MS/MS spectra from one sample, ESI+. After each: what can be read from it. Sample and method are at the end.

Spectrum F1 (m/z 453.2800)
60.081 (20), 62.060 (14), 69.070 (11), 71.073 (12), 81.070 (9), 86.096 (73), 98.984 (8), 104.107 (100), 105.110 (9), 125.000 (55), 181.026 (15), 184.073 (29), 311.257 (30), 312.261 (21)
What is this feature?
Ion formula C21H43NO7P+; adduct and structure open. What was isolated is the M+1 isotope of that ion. Estimated probability 0.95. Observed at 7.2 min.

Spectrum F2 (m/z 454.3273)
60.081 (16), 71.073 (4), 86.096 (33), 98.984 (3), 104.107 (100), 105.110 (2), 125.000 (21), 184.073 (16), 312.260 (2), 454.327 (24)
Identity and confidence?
Likely the lipid LPC O-14:0 (C22H48NO6P, [M+H]+). Estimated probability 0.81. Observed at 7.1 min.
Peak assignments: 60.081 C3H10N+ | 86.096 C5H12N+ | 104.107 C5H14NO+ | 125.000 C2H6O4P+ | 184.073 C5H15NO4P+ | 454.327 C22H49NO6P+ precursor

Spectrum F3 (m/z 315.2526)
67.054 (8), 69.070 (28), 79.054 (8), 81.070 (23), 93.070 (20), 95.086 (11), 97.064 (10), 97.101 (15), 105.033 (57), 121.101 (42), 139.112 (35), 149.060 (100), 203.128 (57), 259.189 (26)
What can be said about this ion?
Likely Dibutyl sebacate, CCCCOC(=O)CCCCCCCCC(=O)OCCCC (C18H34O4, [M+H]+). Estimated probability 0.85. Observed at 6.8 min.
Peak assignments: 67.054 C5H7+ | 69.070 C5H9+ | 79.054 C6H7+ | 81.070 C6H9+ | 93.070 C7H9+ | 95.086 C7H11+ | 97.064 C6H9O+ | 97.101 C7H13+ | 105.033 C7H5O+ | 121.101 C9H13+ | 139.112 C9H15O+ | 203.128 C10H19O4+
Ranked candidates for C18H34O4 [M+H]+: Dibutyl sebacate, CCCCOC(=O)CCCCCCCCC(=O)OCCCC 0.85 | 1-O-butyl 10-O-(2-methylpropyl) decanedioate, CCCCOC(=O)CCCCCCCCC(=O)OCC(C)C 0.04 | none of these 0.11

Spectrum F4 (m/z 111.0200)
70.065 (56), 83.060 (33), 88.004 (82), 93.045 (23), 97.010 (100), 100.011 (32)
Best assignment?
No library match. No confident formula. Observed at 7.3 min.

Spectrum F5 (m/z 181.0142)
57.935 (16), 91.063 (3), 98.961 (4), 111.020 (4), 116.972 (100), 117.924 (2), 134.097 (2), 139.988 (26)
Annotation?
Reads as inorganic or metal-containing ion. Estimated probability 0.80. Observed at 7.0 min.

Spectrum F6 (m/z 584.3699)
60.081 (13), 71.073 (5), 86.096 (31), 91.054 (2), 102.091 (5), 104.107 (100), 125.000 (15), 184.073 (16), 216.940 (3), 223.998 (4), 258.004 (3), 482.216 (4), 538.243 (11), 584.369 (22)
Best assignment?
Tentative composition C31H55NO7P+. Class: Glycerophospholipids. Estimated probability 0.78. Observed at 7.3 min.
Peak assignments: 60.081 C3H10N+ | 86.096 C5H12N+ | 102.091 C5H12NO+ | 104.107 C5H14NO+ | 125.000 C2H6O4P+ | 184.073 C5H15NO4P+ | 584.369 C31H55NO7P+ precursor

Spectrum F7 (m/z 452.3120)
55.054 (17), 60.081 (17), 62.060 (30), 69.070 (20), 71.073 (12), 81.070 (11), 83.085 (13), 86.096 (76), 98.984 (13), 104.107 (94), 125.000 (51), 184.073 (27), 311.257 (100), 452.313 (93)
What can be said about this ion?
Tentatively the lipid LPC O-14:1 (C22H46NO6P, [M+H]+). Estimated probability 0.57. Observed at 7.1 min.
Peak assignments: 55.054 C4H7+ | 60.081 C3H10N+ | 62.060 C2H8NO+ | 69.070 C5H9+ | 81.070 C6H9+ | 83.085 C6H11+ | 86.096 C5H12N+ | 98.984 H4O4P+ | 104.107 C5H14NO+ | 125.000 C2H6O4P+ | 184.073 C5H15NO4P+ | 311.257 C19H35O3+ | 452.313 C22H47NO6P+ precursor

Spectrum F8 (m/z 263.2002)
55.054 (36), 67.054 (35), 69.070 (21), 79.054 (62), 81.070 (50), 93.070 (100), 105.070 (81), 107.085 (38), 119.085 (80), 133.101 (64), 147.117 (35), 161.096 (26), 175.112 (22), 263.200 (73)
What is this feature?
Tentatively the lipid FA 17:3;O (C17H28O3, [M+H-H2O]+). Estimated probability 0.68. Observed at 6.8 min.
Peak assignments: 55.054 C4H7+ | 67.054 C5H7+ | 69.070 C5H9+ | 79.054 C6H7+ | 81.070 C6H9+ | 93.070 C7H9+ | 105.070 C8H9+ | 107.085 C8H11+ | 119.085 C9H11+ | 133.101 C10H13+ | 147.117 C11H15+ | 161.096 C11H13O+ | 175.112 C12H15O+ (loss of C5H12O) | 263.200 C17H27O2+ precursor

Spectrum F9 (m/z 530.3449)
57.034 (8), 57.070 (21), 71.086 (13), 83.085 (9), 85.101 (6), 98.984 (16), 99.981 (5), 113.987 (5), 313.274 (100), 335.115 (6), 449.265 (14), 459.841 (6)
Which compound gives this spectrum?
Likely the lipid LPG 18:0 (C24H49O9P, [M+NH4]+). Estimated probability 0.88. Observed at 7.1 min.
Peak assignments: 57.034 C3H5O+ | 57.070 C4H9+ | 71.086 C5H11+ | 83.085 C6H11+ | 85.101 C6H13+ | 98.984 H4O4P+ | 313.274 C19H37O3+ | 449.265 C22H42O7P+ (loss of C2H11NO2)

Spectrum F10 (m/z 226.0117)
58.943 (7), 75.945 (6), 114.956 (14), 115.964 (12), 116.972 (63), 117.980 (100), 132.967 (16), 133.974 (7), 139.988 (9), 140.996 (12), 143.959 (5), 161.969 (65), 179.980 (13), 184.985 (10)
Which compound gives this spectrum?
Reads as inorganic or metal-containing ion. Estimated probability 0.80. Observed at 6.8 min.

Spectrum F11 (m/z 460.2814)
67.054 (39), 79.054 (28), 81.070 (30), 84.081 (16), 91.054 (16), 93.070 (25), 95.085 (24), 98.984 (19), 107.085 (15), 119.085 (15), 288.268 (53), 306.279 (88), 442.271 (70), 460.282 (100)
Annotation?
Likely the lipid LPE O-18:4 (C23H42NO6P, [M+H]+). Estimated probability 0.82. Observed at 7.1 min.
Peak assignments: 67.054 C5H7+ | 79.054 C6H7+ | 81.070 C6H9+ | 84.081 C5H10N+ | 91.054 C7H7+ | 93.070 C7H9+ | 95.085 C7H11+ | 98.984 H4O4P+ | 107.085 C8H11+ | 119.085 C9H11+ | 288.268 C20H34N+ | 306.279 C20H36NO+ | 442.271 C23H41NO5P+ (loss of H2O) | 460.282 C23H43NO6P+ precursor

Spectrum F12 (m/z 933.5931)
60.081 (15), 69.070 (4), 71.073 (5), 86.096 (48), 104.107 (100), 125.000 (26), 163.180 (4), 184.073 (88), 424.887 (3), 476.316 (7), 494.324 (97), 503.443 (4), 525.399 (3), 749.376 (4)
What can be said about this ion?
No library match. No confident formula. By mass alone: 104.107 C5H14NO+, 86.096 C5H12N+, 60.081 C3H10N+. Often a marker: 104.107 (choline); isomers are possible. Observed at 7.2 min.

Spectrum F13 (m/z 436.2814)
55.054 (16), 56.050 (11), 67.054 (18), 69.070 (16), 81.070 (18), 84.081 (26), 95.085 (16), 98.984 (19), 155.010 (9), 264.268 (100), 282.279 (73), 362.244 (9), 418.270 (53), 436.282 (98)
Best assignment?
Likely the lipid LPE O-16:2 (C21H42NO6P, [M+H]+). Estimated probability 0.76. Observed at 7.3 min.
Peak assignments: 55.054 C4H7+ | 56.050 C3H6N+ | 67.054 C5H7+ | 69.070 C5H9+ | 81.070 C6H9+ | 84.081 C5H10N+ | 95.085 C7H11+ | 98.984 H4O4P+ | 155.010 C3H8O5P+ | 264.268 C18H34N+ | 282.279 C18H36NO+ | 362.244 C18H37NO4P+ (loss of C3H6O2) | 418.270 C21H41NO5P+ (loss of H2O) | 436.282 C21H43NO6P+ precursor

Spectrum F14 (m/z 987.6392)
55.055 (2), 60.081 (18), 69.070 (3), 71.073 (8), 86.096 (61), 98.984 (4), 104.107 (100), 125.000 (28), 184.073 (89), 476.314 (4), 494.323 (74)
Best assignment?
Tentative composition C48H97N2O14P2+. Estimated probability 0.88. Observed at 7.1 min.
Peak assignments: 60.081 C3H10N+ | 86.096 C5H12N+ | 98.984 H4O4P+ | 104.107 C5H14NO+ | 125.000 C2H6O4P+ | 184.073 C5H15NO4P+ | 494.323 C24H49NO7P+

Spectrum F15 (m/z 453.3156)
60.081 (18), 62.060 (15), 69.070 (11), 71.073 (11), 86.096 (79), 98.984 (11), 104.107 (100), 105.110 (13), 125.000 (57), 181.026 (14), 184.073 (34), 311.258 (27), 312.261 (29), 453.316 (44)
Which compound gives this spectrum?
Tentatively the lipid LPC O-14:1 (C22H46NO6P, [M+H]+). What was isolated is the M+1 isotope of that ion. Estimated probability 0.52. Observed at 7.1 min.

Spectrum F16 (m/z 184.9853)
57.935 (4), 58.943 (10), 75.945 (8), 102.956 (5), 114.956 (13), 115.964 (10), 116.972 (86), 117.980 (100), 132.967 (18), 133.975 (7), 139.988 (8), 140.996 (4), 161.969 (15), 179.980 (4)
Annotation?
Reads as inorganic or metal-containing ion. Estimated probability 0.80. Observed at 7.0 min.

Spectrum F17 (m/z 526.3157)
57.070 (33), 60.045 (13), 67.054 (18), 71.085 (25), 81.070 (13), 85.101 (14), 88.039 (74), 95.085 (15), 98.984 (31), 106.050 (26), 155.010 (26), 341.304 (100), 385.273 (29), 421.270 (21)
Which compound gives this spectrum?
Tentatively the lipid LPS 18:0 (C24H48NO9P, [M+H]+). Estimated probability 0.69. Observed at 7.2 min.
Peak assignments: 57.070 C4H9+ | 60.045 C2H6NO+ | 67.054 C5H7+ | 71.085 C5H11+ | 81.070 C6H9+ | 85.101 C6H13+ | 88.039 C3H6NO2+ | 95.085 C7H11+ | 98.984 H4O4P+ | 106.050 C3H8NO3+ | 155.010 C3H8O5P+ | 341.304 C21H41O3+ | 421.270 C21H42O6P+

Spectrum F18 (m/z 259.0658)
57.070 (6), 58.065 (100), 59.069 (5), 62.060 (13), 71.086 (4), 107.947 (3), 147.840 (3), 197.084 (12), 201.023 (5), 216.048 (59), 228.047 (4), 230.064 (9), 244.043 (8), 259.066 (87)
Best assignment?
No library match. Ranked ion formulas (unconfirmed): C11H16ClN2OS+ (score 0.14, explains 73%). By mass alone: 62.060 C2H8NO+, 58.065 C3H8N+, 57.070 C4H9+. Observed at 6.7 min.

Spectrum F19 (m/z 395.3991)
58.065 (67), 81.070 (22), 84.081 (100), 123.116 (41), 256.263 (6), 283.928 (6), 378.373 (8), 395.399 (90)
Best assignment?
Likely N-(2,2,6,6-tetramethylpiperidin-4-yl)hexadecanamide, CCCCCCCCCCCCCCCC(=O)NC1CC(C)(C)NC(C)(C)C1 or a close isomer (C25H50N2O, [M+H]+). Estimated probability 0.71. Observed at 7.2 min.
Peak assignments: 58.065 C3H8N+ | 81.070 C6H9+ | 84.081 C5H10N+ | 123.116 C9H15+ | 256.263 C16H34NO+ | 378.373 C25H48NO+ (loss of NH3) | 395.399 C25H51N2O+ precursor
Ranked candidates for C25H50N2O [M+H]+: N-(2,2,6,6-tetramethylpiperidin-4-yl)hexadecanamide, CCCCCCCCCCCCCCCC(=O)NC1CC(C)(C)NC(C)(C)C1 0.71 | none of these 0.29

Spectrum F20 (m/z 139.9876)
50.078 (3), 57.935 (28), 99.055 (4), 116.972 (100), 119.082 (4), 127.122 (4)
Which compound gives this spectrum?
Reads as inorganic or metal-containing ion. This scan alone may not settle the call. Estimated probability 0.78. Observed at 7.2 min.

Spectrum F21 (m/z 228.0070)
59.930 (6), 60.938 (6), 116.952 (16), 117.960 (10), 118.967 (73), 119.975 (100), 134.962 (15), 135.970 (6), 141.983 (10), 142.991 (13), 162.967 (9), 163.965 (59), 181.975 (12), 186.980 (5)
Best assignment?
Reads as inorganic or metal-containing ion. Estimated probability 0.80. Observed at 6.8 min.

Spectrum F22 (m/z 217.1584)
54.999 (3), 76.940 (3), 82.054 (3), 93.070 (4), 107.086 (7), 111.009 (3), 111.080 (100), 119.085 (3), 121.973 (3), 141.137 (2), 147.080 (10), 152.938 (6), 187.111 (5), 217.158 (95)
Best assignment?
Ion C15H21O+, likely [M+H]+ of C15H20O; structure open. Estimated probability 0.72. Observed at 7.0 min.
Peak assignments: 107.086 C8H11+ | 111.080 C7H11O+ | 147.080 C10H11O+ (loss of C5H10) | 187.111 C13H15O+ (loss of C2H6) | 217.158 C15H21O+ precursor

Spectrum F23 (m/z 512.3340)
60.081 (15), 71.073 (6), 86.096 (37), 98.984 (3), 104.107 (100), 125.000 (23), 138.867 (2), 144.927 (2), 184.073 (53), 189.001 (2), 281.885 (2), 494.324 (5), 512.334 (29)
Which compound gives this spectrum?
Tentatively the lipid LPC 16:0;O (C24H50NO8P, [M+H]+). Estimated probability 0.98. Observed at 7.1 min.
Peak assignments: 60.081 C3H10N+ | 86.096 C5H12N+ | 104.107 C5H14NO+ | 125.000 C2H6O4P+ | 184.073 C5H15NO4P+ | 494.324 C24H49NO7P+ (loss of H2O) | 512.334 C24H51NO8P+ precursor

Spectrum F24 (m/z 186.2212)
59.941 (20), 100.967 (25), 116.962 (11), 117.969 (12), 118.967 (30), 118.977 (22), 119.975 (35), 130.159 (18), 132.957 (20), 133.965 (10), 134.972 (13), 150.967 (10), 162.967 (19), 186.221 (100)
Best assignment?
Ion formula C12H28N+; adduct and structure open. Some main peaks are unassigned, so the spectrum may be mixed. Observed at 7.0 min.

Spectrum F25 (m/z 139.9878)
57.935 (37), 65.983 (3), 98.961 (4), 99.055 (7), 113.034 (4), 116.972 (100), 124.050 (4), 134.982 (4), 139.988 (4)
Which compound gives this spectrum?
Reads as inorganic or metal-containing ion. This scan alone may not settle the call. Estimated probability 0.78. Observed at 6.8 min.

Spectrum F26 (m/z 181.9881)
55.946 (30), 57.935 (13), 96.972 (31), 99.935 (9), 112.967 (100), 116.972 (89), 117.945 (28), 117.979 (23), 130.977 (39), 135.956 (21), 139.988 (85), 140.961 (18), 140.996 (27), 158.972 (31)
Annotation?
Reads as inorganic or metal-containing ion. Estimated probability 0.80. Observed at 6.8 min.

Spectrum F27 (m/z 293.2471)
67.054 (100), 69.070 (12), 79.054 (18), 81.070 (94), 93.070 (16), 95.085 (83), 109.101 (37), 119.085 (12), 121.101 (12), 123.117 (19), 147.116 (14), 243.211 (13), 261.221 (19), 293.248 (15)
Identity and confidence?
Tentatively the lipid FA 18:3 methyl ester (C19H32O2, [M+H]+). Estimated probability 0.58. Observed at 7.2 min.
Peak assignments: 67.054 C5H7+ | 69.070 C5H9+ | 79.054 C6H7+ | 81.070 C6H9+ | 93.070 C7H9+ | 95.085 C7H11+ | 109.101 C8H13+ | 119.085 C9H11+ | 121.101 C9H13+ | 123.117 C9H15+ | 147.116 C11H15+ | 243.211 C18H27+ (loss of CH6O2) | 261.221 C18H29O+ (loss of CH4O) | 293.248 C19H33O2+ precursor

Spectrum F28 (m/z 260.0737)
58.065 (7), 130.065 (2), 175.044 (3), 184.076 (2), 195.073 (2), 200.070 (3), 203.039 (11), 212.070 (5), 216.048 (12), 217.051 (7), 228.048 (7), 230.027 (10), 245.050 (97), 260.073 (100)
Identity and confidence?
Ion C14H14NO2S+, likely [M+H]+ of C14H13NO2S; structure open. Estimated probability 0.86. Observed at 6.7 min.
Peak assignments: 58.065 C3H8N+ | 203.039 C11H9NOS+• | 212.070 C13H10NO2+ (loss of CH4S) | 216.048 C12H10NOS+ (loss of C2H4O) | 228.048 C13H10NOS+ (loss of CH4O) | 230.027 C12H8NO2S+ (loss of C2H6) | 245.050 C13H11NO2S+• | 260.073 C14H14NO2S+ precursor

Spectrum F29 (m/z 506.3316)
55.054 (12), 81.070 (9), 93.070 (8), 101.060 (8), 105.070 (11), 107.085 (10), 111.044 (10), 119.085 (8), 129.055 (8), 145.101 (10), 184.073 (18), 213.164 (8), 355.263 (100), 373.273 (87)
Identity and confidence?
Ion C29H48NO4S+, likely [M+H-2H2O]+ of C29H51NO6S; structure open. Class: Steroids and steroid derivatives. This scan alone may not settle the call. Estimated probability 0.76. Observed at 6.9 min.
Peak assignments: 55.054 C4H7+ | 81.070 C6H9+ | 93.070 C7H9+ | 101.060 C5H9O2+ | 105.070 C8H9+ | 107.085 C8H11+ | 111.044 C6H7O2+ | 119.085 C9H11+ | 129.055 C6H9O3+ | 145.101 C11H13+ | 184.073 C9H12O4+• | 213.164 C16H21+ | 355.263 C24H35O2+ | 373.273 C24H37O3+
Ranked candidates for C29H51NO6S [M+H-2H2O]+: 3alpha,7alpha-dihydroxy-5beta-cholestan-26-oyl taurine, CC(CCCC(C)C1CCC2C3C(O)CC4CC(O)CCC4(C)C3CCC12C)C(=O)NCCS(=O)(=O)O 0.31 | none of these 0.69

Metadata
Source: Mus musculus
MS platform: Q Exactive
Preparation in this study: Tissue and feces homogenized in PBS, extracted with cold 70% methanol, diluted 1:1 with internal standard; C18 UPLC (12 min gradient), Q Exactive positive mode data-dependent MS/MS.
Sample: material: cecum; extract: 70% methanol; genotype: wild type
Data set: BAAT knockout mouse metabolome
MassIVE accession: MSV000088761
